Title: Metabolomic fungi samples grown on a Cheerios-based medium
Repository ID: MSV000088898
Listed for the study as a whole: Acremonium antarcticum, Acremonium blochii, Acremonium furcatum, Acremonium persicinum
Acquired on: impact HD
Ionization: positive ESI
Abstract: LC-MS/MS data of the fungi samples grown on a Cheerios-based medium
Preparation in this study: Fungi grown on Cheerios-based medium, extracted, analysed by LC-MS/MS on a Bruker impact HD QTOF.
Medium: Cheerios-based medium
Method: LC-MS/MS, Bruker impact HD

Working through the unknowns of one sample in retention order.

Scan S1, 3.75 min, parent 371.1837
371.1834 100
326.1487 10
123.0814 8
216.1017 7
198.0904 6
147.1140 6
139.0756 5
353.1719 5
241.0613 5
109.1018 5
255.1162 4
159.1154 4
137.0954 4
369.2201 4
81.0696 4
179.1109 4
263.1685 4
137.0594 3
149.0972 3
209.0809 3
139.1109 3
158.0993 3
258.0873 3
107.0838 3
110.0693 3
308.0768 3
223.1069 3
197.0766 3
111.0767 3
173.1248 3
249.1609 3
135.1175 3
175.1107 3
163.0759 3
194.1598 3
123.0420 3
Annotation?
Mass differences fit H2O to 353.1719. Small ions: 137.0954 C9H13O+, 137.0594 C8H9O2+, 81.0696 C6H9+.

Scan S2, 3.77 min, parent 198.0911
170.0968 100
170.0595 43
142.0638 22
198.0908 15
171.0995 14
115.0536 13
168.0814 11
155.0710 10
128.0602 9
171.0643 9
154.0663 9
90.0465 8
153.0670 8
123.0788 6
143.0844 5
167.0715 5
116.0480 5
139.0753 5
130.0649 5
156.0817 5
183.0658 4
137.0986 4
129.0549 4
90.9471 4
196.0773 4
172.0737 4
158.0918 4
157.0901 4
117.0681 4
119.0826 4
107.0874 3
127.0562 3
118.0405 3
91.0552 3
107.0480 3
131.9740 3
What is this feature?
Mass differences fit C2H4 to 170.0595. Likely formula C13H11NO ([M+H]+, ion C13H12NO+).

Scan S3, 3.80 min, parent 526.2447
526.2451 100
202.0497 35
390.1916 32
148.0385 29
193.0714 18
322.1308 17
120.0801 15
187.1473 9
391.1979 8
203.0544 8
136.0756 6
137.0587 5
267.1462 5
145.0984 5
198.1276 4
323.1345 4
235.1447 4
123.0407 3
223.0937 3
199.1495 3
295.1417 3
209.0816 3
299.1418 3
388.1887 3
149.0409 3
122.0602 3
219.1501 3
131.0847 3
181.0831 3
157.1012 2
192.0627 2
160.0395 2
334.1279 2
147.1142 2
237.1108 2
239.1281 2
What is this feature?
Small ions: 157.1012 C12H13+, 136.0756 C8H10NO+, 131.0847 C10H11+, 122.0602 C7H8NO+, 120.0801 C8H10N+. Possible markers: 136.0756 (tyrosine immonium), 120.0801 (phenylalanine immonium).
